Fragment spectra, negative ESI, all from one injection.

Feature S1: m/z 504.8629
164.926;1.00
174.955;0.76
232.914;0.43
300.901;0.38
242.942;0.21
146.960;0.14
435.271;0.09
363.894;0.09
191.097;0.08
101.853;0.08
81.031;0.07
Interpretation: Likely inorganic or metal-containing ion. It comes off at 12.3 min. CE 35.

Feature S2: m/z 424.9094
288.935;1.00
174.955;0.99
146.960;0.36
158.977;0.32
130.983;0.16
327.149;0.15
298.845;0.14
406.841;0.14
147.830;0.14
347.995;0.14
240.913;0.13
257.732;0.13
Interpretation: Likely inorganic or metal-containing ion. It comes off at 12.3 min. CE 35.

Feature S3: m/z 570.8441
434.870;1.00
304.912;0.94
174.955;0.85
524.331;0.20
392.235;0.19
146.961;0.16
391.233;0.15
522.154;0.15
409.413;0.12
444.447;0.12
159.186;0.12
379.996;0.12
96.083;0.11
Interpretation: Likely inorganic or metal-containing ion. It comes off at 12.3 min. CE 35.

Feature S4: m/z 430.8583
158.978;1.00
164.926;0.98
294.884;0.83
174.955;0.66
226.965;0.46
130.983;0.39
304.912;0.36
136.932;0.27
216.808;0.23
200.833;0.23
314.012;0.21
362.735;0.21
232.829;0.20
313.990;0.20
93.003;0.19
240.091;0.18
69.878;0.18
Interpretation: Likely inorganic or metal-containing ion. It comes off at 12.3 min. CE 35.

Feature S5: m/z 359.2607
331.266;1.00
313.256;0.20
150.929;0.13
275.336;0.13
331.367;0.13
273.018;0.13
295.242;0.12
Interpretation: Tentative formulas, best first: C23H35O3- 0.68; C20H39O3S- 0.12. Under C23H35O3-: peaks explained: 331.266 C22H35O2-, 313.256 C22H33O-, 295.242 C22H31-. Neutral losses: CO to 331.266, CH2O2 to 313.256, CH2O2 + H2O to 295.242. It comes off at 12.4 min. CE 35.

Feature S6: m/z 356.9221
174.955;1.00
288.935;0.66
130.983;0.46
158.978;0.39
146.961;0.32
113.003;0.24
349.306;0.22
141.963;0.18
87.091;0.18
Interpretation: Likely inorganic or metal-containing ion. It comes off at 12.4 min. CE 35.

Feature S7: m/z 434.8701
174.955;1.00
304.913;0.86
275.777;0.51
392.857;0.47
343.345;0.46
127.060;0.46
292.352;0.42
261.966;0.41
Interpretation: Likely inorganic or metal-containing ion. It comes off at 12.5 min. CE 35.

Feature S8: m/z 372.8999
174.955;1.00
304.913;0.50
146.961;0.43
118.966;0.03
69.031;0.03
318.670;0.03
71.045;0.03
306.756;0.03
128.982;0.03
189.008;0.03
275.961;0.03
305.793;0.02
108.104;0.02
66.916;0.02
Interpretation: Likely inorganic or metal-containing ion. It comes off at 12.5 min. CE 35.

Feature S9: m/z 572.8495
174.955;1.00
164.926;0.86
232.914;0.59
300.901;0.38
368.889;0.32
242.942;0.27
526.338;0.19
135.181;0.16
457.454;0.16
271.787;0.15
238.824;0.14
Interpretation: Likely inorganic or metal-containing ion. It comes off at 12.5 min. CE 35.

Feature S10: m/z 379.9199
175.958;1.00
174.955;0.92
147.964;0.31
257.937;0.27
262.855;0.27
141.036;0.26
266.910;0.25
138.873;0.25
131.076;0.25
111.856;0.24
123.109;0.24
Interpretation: Likely inorganic or metal-containing ion. The spectrum may be mixed. It comes off at 12.5 min. CE 35.

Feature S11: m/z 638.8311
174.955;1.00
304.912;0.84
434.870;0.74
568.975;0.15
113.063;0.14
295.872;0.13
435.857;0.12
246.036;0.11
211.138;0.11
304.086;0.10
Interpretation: Likely inorganic or metal-containing ion. It comes off at 12.6 min. CE 35.

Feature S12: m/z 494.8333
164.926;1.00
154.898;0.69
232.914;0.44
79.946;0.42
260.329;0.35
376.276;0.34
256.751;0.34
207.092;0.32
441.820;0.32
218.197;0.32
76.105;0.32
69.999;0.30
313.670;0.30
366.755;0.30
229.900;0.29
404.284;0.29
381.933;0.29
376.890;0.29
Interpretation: Likely inorganic or metal-containing ion. The spectrum may be mixed. It comes off at 12.6 min. CE 35.

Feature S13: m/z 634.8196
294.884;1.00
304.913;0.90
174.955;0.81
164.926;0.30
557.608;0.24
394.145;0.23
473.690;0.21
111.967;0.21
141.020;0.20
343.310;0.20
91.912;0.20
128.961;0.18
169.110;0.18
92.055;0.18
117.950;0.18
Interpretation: Likely inorganic or metal-containing ion. It comes off at 12.8 min. CE 35.

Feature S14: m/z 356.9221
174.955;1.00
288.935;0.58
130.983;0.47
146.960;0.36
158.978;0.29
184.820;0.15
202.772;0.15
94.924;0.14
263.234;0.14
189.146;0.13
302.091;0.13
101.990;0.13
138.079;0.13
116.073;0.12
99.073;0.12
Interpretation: Likely inorganic or metal-containing ion. It comes off at 12.8 min. CE 35.

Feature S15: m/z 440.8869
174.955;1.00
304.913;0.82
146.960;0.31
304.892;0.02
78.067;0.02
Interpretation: Likely inorganic or metal-containing ion. This scan alone may not settle the call. It comes off at 12.8 min. CE 35.

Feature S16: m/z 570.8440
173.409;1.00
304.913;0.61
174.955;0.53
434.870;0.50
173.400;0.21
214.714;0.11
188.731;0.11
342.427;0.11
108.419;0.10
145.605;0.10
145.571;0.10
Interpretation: Likely inorganic or metal-containing ion. It comes off at 12.8 min. CE 35.

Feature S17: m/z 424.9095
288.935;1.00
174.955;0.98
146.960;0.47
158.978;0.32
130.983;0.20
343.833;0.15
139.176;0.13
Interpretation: Likely inorganic or metal-containing ion. It comes off at 12.8 min. CE 35.

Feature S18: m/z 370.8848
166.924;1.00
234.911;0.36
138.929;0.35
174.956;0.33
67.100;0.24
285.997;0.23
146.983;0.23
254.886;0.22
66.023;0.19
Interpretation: Likely inorganic or metal-containing ion. It comes off at 12.8 min. CE 35.

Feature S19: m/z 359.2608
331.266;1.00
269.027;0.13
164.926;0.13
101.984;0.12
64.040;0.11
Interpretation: Tentative formulas, best first: C23H35O3- 0.19. Neutral losses: CO to 331.266. It comes off at 12.8 min. CE 35.

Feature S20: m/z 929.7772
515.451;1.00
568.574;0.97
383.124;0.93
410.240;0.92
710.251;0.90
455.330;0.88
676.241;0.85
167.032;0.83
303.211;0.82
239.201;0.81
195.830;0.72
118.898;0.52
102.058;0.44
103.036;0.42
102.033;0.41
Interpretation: Ion formula probably C58H105O8-. Much of the strong signal is not assigned to this ion. It comes off at 12.8 min. CE 35.

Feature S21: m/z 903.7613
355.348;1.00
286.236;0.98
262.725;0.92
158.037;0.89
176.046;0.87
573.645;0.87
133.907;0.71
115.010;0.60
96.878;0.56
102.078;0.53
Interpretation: Ion formula probably C56H103O8-. This scan alone may not settle the call. Much of the strong signal is not assigned to this ion. It comes off at 12.8 min. CE 35.

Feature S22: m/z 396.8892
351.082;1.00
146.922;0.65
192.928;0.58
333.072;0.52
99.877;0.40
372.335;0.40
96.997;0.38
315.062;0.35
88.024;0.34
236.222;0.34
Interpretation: Likely inorganic or metal-containing ion. This scan alone may not settle the call. It comes off at 12.9 min. CE 35.

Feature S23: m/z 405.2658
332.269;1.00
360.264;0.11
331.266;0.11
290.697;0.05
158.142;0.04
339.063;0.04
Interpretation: Tentative formulas, best first: C24H37O5- 0.51. The first would be C24H38O5 as [M-H]-. Neutral losses: C2H2O3 to 331.266. It comes off at 12.9 min. CE 35.

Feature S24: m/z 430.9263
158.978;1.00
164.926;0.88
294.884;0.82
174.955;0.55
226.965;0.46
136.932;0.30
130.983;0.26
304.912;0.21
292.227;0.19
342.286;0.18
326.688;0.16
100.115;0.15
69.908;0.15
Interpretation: Likely inorganic or metal-containing ion. The spectrum may be mixed. It comes off at 13.0 min. CE 35.

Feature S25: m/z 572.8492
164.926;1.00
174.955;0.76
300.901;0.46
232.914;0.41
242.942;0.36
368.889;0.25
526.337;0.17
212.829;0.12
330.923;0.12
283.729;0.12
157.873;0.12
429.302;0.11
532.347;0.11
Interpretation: Likely inorganic or metal-containing ion. It comes off at 13.0 min. CE 35.

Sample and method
Source: Homo sapiens
Mass spectrometer: Obitrap ID-X Tribrid
Sample: clinical group: deceased body donor; method: HILIC, negative ESI, metabolomics; decomposition stage: Skeletonised; material: tibial bone; time: 872 days post-mortem
Project: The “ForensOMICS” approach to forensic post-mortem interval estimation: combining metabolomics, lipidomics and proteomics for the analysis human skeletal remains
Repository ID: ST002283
